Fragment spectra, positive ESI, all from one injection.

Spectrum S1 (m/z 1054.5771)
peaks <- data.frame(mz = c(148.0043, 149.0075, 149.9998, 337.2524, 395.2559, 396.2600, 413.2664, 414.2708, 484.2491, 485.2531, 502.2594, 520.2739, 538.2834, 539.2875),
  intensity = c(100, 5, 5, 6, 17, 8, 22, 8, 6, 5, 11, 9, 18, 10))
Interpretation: Ion formula C52H90N2NaO14S2+; adduct and structure open. What was isolated is the M+1 isotope of that ion. Retention time: 3.6 min.

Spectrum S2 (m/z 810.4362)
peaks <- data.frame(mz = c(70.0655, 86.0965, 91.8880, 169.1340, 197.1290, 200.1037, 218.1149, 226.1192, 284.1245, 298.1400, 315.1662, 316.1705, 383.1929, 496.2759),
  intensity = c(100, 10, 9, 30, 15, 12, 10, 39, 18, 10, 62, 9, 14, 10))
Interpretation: Fragments with one fitting formula: 169.1340 C9H17N2O+, 86.0965 C5H12N+, 70.0655 C4H8N+. No confident formula. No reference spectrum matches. Retention time: 2.6 min.

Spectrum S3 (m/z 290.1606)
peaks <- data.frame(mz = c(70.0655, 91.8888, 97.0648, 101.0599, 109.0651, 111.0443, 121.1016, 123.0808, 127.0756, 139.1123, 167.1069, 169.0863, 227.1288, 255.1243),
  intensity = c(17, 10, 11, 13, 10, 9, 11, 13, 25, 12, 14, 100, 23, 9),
  assignment = c(NA, NA, "C6H9O+", "C5H9O2+", "C7H9O+", "C6H7O2+", "C9H13+", "C8H11O+", "C7H11O2+", "C9H15O+", "C10H15O2+", "C9H13O3+", "C12H19O4+", NA))
Interpretation: C13H24NO6+; most likely C13H20O6 as [M+NH4]+. No structure assigned. Retention time: 2.4 min.
Structure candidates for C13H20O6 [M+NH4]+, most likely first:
0.05 6,8-dioxotridecanedioic acid, O=C(O)CCCCC(=O)CC(=O)CCCCC(=O)O
0.03 CCC1CC(=O)OC(C)CC(=O)OC(C)CC(=O)O1
0.03 CC(C)(CC(=O)CC(=O)CC(C)(C)C(=O)O)C(=O)O (in silico)
0.89 none of these

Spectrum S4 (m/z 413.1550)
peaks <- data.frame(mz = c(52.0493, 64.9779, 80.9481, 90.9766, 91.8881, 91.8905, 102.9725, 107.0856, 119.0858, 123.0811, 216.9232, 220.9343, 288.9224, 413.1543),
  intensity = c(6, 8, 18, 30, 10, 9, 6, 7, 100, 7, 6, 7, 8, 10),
  assignment = c(NA, NA, NA, NA, NA, NA, NA, "C8H11+", "C9H11+", "C8H11O+", NA, NA, NA, "precursor"))
Interpretation: Tentative composition C22H30KO3S+. Another ion of the same compound would help confirm this. Retention time: 4.8 min.

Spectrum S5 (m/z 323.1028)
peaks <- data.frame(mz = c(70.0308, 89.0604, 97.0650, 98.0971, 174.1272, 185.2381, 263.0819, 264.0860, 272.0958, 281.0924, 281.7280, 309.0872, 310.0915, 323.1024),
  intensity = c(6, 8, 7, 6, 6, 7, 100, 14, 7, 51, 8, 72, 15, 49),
  assignment = c(NA, NA, "C6H9O+", NA, NA, NA, "C16H11N2O2+", NA, NA, "C16H13N2O3+", NA, "C17H13N2O4+", NA, "precursor"))
Interpretation: [M+H]+ of C18H14N2O4; best candidate, uncertain: COC(=O)c1cc2c([nH]c3ccccc32)c(-c2ccc(CO)o2)n1. Retention time: 4.1 min.
Structure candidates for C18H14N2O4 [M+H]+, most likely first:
0.61 COC(=O)c1cc2c([nH]c3ccccc32)c(-c2ccc(CO)o2)n1
0.39 none of these

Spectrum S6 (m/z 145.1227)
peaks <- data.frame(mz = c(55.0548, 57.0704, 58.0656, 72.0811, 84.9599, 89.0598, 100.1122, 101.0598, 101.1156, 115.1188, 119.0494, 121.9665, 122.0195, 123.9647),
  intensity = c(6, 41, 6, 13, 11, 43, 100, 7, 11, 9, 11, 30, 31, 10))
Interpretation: C8H17O2+; most likely C8H16O2 as [M+H]+. No structure assigned. Much of the strong signal is not assigned to this ion. Retention time: 2.8 min.

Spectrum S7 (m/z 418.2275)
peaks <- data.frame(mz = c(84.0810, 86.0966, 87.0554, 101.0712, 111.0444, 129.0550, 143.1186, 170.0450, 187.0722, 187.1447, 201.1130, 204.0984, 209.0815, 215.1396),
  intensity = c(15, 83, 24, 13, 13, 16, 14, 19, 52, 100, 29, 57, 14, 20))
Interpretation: Fragments with one fitting formula: 170.0450 C7H8NO4+, 143.1186 C7H15N2O+, 129.0550 C6H9O3+, 111.0444 C6H7O2+, 101.0712 C4H9N2O+, 87.0554 C3H7N2O+, 86.0966 C5H12N+, 84.0810 C5H10N+. No confident formula. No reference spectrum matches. Retention time: 0.7 min.

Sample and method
Source: Mus musculus
Mass spectrometer: Q Exactive
Preparation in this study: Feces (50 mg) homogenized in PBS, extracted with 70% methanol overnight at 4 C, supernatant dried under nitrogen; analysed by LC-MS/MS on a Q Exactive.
Material: feces
Treatment: mono-colonized with Bacteroides vulgatus
Study: Mono-Colonized GF Reporter Mice
